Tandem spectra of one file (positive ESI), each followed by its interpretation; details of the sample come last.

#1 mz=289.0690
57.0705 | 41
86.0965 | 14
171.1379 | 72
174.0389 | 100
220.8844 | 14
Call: Low-mass fragments fit 86.0965 C5H12N+, 57.0705 C4H9+. The spectrum may be mixed. Retention 3.9 min. Collision energy 40.

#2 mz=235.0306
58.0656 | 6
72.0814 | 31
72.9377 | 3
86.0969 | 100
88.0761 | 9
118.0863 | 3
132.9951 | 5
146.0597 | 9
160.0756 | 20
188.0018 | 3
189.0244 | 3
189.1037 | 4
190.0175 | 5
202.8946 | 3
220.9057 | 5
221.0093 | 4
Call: Unknown. The spectrum may be mixed. Retention 3.8 min. Collision energy 40.

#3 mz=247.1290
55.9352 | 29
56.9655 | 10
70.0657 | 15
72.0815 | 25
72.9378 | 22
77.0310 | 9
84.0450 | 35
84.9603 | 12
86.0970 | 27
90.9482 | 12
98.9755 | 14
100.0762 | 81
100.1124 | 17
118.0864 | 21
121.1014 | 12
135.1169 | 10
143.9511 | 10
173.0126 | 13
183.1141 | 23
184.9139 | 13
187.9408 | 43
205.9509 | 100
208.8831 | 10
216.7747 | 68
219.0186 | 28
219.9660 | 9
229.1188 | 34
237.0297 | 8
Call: Neutral losses: H2O to 229.1188. Low-mass fragments fit 135.1169 C10H15+, 121.1014 C9H13+, 118.0864 C5H12NO2+, 100.1124 C6H14N+, 100.0762 C5H10NO+, 86.0970 C5H12N+, 84.0450 C4H6NO+, 72.0815 C4H10N+, 70.0657 C4H8N+. Commonly read as 86.0970 (leucine or isoleucine immonium), 84.0450 (glutamate or glutamine fragment), 70.0657 (proline immonium), though other structures fit. The spectrum may be mixed. Retention 3.6 min. Collision energy 40.

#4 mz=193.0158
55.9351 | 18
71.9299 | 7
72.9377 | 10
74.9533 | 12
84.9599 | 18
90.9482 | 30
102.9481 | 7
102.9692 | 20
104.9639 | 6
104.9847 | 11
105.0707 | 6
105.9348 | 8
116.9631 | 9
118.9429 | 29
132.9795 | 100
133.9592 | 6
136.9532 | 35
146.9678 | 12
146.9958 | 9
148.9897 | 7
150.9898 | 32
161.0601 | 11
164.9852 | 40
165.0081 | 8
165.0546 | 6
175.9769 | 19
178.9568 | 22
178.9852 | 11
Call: Reads as inorganic or metal-containing ion. Confidence 0.80. The spectrum may be mixed. Retention 3.8 min. Collision energy 40.

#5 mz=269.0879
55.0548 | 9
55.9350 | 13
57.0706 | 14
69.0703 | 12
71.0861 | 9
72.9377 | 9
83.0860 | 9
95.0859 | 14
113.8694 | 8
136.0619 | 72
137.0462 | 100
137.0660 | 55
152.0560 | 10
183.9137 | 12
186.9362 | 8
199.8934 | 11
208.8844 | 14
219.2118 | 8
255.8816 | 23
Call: [M+H]+ of C10H12N4O5, probably Inosine, O=c1nc[nH]c2c1ncn2C1OC(CO)C(O)C1O. The spectrum may be mixed. Retention 3.9 min. Collision energy 40.

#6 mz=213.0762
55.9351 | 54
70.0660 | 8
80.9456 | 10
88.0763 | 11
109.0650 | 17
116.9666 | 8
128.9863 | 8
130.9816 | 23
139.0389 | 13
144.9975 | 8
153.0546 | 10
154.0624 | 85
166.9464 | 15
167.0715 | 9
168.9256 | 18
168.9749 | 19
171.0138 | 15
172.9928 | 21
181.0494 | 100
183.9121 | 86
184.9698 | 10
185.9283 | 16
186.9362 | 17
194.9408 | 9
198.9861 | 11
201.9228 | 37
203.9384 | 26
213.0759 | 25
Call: [M+H]+ of C10H12O5; best candidate, uncertain: Methyl syringate, COC(=O)c1cc(OC)c(O)c(OC)c1. Much of the strong signal is not assigned to this ion. The spectrum may be mixed. Retention 3.6 min. Collision energy 40.

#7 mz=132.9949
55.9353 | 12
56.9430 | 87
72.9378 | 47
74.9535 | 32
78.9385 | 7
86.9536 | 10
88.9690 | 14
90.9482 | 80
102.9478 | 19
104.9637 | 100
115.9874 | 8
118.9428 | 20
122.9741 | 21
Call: Reads as inorganic or metal-containing ion. Confidence 0.80. The spectrum may be mixed. Retention 3.7 min. Collision energy 40.

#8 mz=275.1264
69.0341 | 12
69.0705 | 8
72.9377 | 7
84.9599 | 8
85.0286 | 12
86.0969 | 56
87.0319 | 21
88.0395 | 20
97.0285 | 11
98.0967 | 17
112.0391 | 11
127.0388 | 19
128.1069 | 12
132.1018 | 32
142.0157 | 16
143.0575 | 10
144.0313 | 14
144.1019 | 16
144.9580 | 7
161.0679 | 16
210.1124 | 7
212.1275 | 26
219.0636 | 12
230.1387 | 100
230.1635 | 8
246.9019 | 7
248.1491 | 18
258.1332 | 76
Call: Low-mass fragments fit 112.0391 C5H6NO2+, 98.0967 C6H12N+, 97.0285 C5H5O2+, 88.0395 C3H6NO2+, 86.0969 C5H12N+, 85.0286 C4H5O2+, 69.0705 C5H9+, 69.0341 C4H5O+. Commonly read as 86.0969 (leucine or isoleucine immonium), though other structures fit. The spectrum may be mixed. Retention 3.9 min. Collision energy 40.

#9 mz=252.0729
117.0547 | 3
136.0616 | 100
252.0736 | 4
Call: Ion C9H10N5O4+, likely [M+H]+ of C9H9N5O4; structure open. Confidence 0.86. The spectrum may be mixed. Retention 3.9 min. Collision energy 40.
Chance of each structure for C9H9N5O4 [M+H]+: 2-(6-aminopurin-9-yl)butanedioic acid, Nc1ncnc2c1ncn2C(CC(=O)O)C(=O)O 0.48; not listed 0.52

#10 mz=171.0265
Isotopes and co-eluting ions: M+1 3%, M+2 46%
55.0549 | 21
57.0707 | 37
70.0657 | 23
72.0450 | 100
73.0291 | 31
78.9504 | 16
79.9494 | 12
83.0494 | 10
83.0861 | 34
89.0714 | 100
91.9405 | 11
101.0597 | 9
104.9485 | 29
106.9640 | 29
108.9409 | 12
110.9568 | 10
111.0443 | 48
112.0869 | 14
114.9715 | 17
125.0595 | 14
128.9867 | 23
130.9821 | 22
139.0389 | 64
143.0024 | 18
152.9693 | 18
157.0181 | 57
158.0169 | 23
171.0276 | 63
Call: Low-mass fragments fit 73.0291 C3H5O2+. Retention 3.7 min. Collision energy 40.

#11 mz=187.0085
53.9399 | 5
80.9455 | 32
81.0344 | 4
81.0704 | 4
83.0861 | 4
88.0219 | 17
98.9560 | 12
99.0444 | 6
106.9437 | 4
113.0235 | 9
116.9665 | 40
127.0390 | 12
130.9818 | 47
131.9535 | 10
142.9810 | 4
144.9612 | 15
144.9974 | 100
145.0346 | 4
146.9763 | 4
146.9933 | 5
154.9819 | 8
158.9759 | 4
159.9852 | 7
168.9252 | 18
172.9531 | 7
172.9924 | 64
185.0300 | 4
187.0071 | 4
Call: Neutral losses: C2H2O to 144.9974. The spectrum may be mixed. Retention 3.7 min. Collision energy 40.

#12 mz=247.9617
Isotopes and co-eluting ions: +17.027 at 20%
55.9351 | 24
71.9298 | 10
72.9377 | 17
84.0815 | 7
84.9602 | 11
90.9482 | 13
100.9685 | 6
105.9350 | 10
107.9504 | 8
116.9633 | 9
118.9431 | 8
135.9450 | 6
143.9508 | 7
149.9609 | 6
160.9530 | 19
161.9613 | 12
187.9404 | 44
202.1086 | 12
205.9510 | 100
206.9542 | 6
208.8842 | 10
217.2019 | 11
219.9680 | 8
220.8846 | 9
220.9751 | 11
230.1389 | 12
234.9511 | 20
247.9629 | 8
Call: Reads as inorganic or metal-containing ion. Confidence 0.80. Retention 3.7 min. Collision energy 40.

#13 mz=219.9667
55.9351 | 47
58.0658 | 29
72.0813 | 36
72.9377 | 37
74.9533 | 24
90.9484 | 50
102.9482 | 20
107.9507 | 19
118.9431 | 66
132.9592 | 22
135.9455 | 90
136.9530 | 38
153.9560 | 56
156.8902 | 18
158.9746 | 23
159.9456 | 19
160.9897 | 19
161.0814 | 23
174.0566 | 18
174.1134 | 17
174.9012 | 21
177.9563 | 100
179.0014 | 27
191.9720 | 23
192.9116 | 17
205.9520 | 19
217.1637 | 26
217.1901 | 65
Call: Reads as inorganic or metal-containing ion. Confidence 0.80. The spectrum may be mixed. Retention 3.6 min. Collision energy 40.

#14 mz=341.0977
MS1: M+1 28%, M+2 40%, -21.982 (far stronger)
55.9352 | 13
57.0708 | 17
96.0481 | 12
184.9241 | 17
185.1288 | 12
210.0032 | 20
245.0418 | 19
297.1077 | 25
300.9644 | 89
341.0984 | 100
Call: Neutral losses: CO2 to 297.1077. Low-mass fragments fit 57.0708 C4H9+. Retention 3.8 min. Collision energy 40.

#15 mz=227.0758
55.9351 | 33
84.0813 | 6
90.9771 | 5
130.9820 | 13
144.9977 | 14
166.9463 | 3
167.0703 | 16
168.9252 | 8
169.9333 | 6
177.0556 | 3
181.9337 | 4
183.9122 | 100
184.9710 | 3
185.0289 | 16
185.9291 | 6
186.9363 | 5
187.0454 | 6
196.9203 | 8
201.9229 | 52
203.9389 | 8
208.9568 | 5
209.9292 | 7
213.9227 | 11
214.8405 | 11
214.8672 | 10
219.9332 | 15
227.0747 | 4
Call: Unknown. The spectrum may be mixed. Retention 3.8 min. Collision energy 40.

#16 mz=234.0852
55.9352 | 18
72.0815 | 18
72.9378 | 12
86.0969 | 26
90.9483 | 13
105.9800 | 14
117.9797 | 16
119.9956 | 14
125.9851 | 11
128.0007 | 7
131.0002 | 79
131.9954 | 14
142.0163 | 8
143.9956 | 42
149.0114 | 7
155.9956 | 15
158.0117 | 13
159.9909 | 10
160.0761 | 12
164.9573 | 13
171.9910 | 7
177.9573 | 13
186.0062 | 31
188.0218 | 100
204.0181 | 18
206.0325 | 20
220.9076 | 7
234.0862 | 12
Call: Low-mass fragments fit 86.0969 C5H12N+, 72.0815 C4H10N+. Commonly read as 86.0969 (leucine or isoleucine immonium), though other structures fit. The spectrum may be mixed. Retention 3.7 min. Collision energy 40.

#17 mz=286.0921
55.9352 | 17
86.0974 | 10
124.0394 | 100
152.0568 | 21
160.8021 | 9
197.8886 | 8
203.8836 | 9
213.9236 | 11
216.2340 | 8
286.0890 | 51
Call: Neutral losses: C6H10O5 to 124.0394. Low-mass fragments fit 86.0974 C5H12N+. Candidate ion formulas, none certain: C12H16NO7+ (score 0.28, explains 36%). Retention 3.7 min. Collision energy 40.

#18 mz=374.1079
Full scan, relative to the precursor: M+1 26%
89.1075 | 10
106.0292 | 14 C6H4NO+
124.0393 | 100 C6H6NO2+
158.0128 | 11
176.0663 | 15
180.0661 | 21 C9H10NO3+
198.0762 | 82 C9H12NO4+
214.8312 | 11
214.8764 | 49
214.9180 | 30
223.1257 | 10
239.2074 | 12
300.9521 | 18
374.1082 | 20 precursor
Call: Best ion formula, uncertain: C15H20NO10+. Confidence 0.79. Retention 3.8 min. Collision energy 40.

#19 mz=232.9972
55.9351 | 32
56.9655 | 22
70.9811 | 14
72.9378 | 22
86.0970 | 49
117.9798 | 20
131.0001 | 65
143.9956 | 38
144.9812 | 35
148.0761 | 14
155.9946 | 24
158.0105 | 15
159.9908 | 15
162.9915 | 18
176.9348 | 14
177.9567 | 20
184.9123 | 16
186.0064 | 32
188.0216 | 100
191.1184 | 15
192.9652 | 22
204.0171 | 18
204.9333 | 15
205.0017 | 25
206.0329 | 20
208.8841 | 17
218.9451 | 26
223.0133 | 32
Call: Not annotated. The spectrum may be mixed. Retention 3.8 min. Collision energy 40.

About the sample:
Organism or sample type: Triticum aestivum
Acquired on: Thermo Q Exactive HF-X Orbitrap
Extract: 80% methanol
Method: positive polarity, C18
Material: grain
Strain: Zhoumai 22
Run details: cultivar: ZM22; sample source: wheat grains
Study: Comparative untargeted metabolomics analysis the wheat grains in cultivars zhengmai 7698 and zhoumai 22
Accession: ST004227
